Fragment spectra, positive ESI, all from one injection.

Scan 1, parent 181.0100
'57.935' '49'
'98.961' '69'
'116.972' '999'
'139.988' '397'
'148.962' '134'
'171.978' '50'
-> Likely inorganic or metal-containing ion. Estimated probability 0.80. Observed at 3.3 min.

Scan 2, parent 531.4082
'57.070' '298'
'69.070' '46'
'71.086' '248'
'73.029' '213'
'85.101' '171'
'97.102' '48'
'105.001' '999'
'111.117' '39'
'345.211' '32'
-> Likely CCCCCCCCCCCCOC(=O)CCSCCC(=O)OCCCCCCC(O)CCCCC or a close isomer (C30H58O5S, [M+H]+). Likely class: Carboxylic acids and derivatives. Estimated probability 0.87. Observed at 3.3 min.
Peak formulas, by exact mass: 105.001 C3H5O2S+ | 97.102 C7H13+ | 85.101 C6H13+ | 73.029 C3H5O2+ | 71.086 C5H11+ | 69.070 C5H9+ | 57.070 C4H9+
Possible structures for C30H58O5S [M+H]+ (probability): Didodecyl 3,3'-sulphinylbispropionate, CCCCCCCCCCCCOC(=O)CC[S+]([O-])CCC(=O)OCCCCCCCCCCCC (0.30) | CCCCCCCCCCCCOC(=O)CCSCCC(=O)OCCCCCCC(O)CCCCC (0.05) | CCCCCCCCCCCCOC(=O)CCSCC(O)C(=O)OCCCCCCCCCCCC (0.04) | CC(C)CCCCCCCCCOC(=O)CC[S+]([O-])CCC(=O)OCCCCCCCCCC(C)C (in silico) (0.03) | CCCCCCCCCCCCOC(=O)CCSCCC(=O)OCCCCCCCCCCCCO (in silico) (0.03) | not listed (0.55)

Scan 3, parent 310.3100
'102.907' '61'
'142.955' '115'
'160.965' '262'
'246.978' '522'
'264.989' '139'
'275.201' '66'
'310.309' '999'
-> The ion is C20H40NO+. May be an in-source fragment. Observed at 3.4 min.

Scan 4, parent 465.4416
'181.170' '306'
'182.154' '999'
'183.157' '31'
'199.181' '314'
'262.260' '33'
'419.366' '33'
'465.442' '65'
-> Ranked ion formulas (unconfirmed): C29H57N2O2+ 0.87. If right, neutral C29H56N2O2, [M+H]+. Under C29H57N2O2+: fragment formulas: 199.181 C11H23N2O+, 182.154 C11H20NO+, 181.170 C11H21N2+. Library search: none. Observed at 3.4 min.

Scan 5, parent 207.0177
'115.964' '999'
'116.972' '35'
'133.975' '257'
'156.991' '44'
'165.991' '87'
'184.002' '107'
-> Likely inorganic or metal-containing ion. This scan alone may not settle the call. Estimated probability 0.78. Observed at 3.5 min.

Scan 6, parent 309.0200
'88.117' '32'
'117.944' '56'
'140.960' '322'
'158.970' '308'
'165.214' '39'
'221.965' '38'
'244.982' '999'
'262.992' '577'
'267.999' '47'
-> Likely inorganic or metal-containing ion. Estimated probability 0.80. Observed at 3.5 min.

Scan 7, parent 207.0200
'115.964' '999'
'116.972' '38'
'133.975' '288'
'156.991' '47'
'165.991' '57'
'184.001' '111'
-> Likely inorganic or metal-containing ion. This scan alone may not settle the call. Estimated probability 0.78. Observed at 3.6 min.

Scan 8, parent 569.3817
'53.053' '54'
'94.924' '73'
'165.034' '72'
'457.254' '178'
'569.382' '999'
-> [M+Na]+ of C33H54O6; a weak lead is tris(2-methylheptyl) benzene-1,2,4-tricarboxylate, CCCCCC(C)COC(=O)c1ccc(C(=O)OCC(C)CCCCC)c(C(=O)OCC(C)CCCCC)c1 or something close to it. Likely class: Benzene and substituted derivatives. Another ion of the same compound would help confirm this. Estimated probability 0.52. Observed at 3.6 min.
Peak formulas, by exact mass: 569.382 C33H54NaO6+ (precursor) | 457.254 C25H38NaO6+ (C8H16 lost)

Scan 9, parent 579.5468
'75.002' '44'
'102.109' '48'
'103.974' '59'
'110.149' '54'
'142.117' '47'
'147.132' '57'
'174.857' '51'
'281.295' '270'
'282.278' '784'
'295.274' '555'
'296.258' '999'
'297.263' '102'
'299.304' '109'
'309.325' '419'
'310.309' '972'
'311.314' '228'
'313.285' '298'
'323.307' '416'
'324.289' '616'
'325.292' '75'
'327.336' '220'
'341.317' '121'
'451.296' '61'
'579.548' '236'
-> Likely formula C36H70N2O3 ([M+H]+, ion C36H71N2O3+). Estimated probability 0.79. Observed at 3.8 min.
Peak formulas, by exact mass: 579.548 C36H71N2O3+ (precursor) | 341.317 C20H41N2O2+ | 327.336 C20H43N2O+ | 324.289 C20H38NO2+ | 313.285 C18H37N2O2+ | 310.309 C20H40NO+ | 296.258 C18H34NO2+ | 295.274 C18H35N2O+ | 282.278 C18H36NO+ | 281.295 C18H37N2+
Possible structures for C36H70N2O3 [M+H]+ (probability): CCCCCCCCCCCCCCCC(=O)NCCN(C(C)=O)C(=O)CCCCCCCCCCCCCCC (in silico) (0.13) | CCCCCCCCCCCCCCCC(=O)N(CCNC(C)=O)C(=O)CCCCCCCCCCCCCCC (in silico) (0.03) | not listed (0.84)

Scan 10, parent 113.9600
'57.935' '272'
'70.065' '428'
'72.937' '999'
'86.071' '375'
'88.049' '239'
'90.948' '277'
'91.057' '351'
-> Likely inorganic or metal-containing ion. This scan alone may not settle the call. Estimated probability 0.78. Observed at 3.8 min.

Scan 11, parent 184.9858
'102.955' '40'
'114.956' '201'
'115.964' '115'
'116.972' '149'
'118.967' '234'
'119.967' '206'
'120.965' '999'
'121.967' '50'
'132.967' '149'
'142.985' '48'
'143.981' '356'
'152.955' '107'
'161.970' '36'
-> Likely inorganic or metal-containing ion. Estimated probability 0.80. Observed at 3.8 min.

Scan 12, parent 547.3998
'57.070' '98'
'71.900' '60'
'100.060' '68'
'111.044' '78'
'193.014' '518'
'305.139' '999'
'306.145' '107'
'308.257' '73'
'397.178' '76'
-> Likely formula C33H54O6 ([M+H]+, ion C33H55O6+). Likely class: Benzene and substituted derivatives. Estimated probability 0.95. Observed at 3.8 min.
Peak formulas, by exact mass: 305.139 C17H21O5+ | 193.014 C9H5O5+ | 111.044 C6H7O2+ | 57.070 C4H9+
Possible structures for C33H54O6 [M+H]+ (probability): Tris(2-ethylhexyl)trimellitate, CCCCC(CC)COC(=O)c1ccc(C(=O)OCC(CC)CCCC)c(C(=O)OCC(CC)CCCC)c1 (0.27) | trioctyl benzene-1,2,4-tricarboxylate, CCCCCCCCOC(=O)c1ccc(C(=O)OCCCCCCCC)c(C(=O)OCCCCCCCC)c1 (0.19) | tris(6-methylheptyl) benzene-1,2,4-tricarboxylate, CC(C)CCCCCOC(=O)c1ccc(C(=O)OCCCCCC(C)C)c(C(=O)OCCCCCC(C)C)c1 (0.05) | trioctan-2-yl benzene-1,2,4-tricarboxylate, CCCCCCC(C)OC(=O)c1ccc(C(=O)OC(C)CCCCCC)c(C(=O)OC(C)CCCCCC)c1 (0.04) | not listed (0.45)

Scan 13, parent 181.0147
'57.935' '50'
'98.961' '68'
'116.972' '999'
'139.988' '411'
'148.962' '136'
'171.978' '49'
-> Likely inorganic or metal-containing ion. Estimated probability 0.80. Observed at 3.8 min.

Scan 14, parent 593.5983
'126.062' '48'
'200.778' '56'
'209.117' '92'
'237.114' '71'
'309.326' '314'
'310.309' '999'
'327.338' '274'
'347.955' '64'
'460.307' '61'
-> [M+H]+ of C38H76N2O2; a weak lead is CCCCCCCCCCCCCCCCCC(=O)NCCNC(=O)CCCCCCCCCCCCCCCCC or something close to it. Likely class: Fatty Acyls. Estimated probability 0.52. Observed at 3.8 min.
Peak formulas, by exact mass: 327.338 C20H43N2O+ | 310.309 C20H40NO+ | 309.326 C20H41N2+
Possible structures for C38H76N2O2 [M+H]+ (probability): CCCCCCCCCCCCCCCCCC(=O)NCCNC(=O)CCCCCCCCCCCCCCCCC (0.48) | not listed (0.52)

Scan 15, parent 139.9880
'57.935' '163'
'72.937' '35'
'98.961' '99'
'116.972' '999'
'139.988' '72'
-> Likely inorganic or metal-containing ion. Estimated probability 0.80. Observed at 3.9 min.

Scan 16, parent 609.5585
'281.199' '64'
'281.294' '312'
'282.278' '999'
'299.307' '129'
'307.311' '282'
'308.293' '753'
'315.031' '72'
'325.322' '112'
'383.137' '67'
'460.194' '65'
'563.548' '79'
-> Likely formula C37H72N2O4 ([M+H]+, ion C37H73N2O4+). Estimated probability 0.85. Observed at 3.9 min.
Peak formulas, by exact mass: 325.322 C20H41N2O+ | 307.311 C20H39N2+ | 299.307 C18H39N2O+ | 282.278 C18H36NO+

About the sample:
Instrument: Q Exactive
Run type: blank
Method: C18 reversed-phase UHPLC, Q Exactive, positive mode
Title: SEED - Rat Cecum
MassIVE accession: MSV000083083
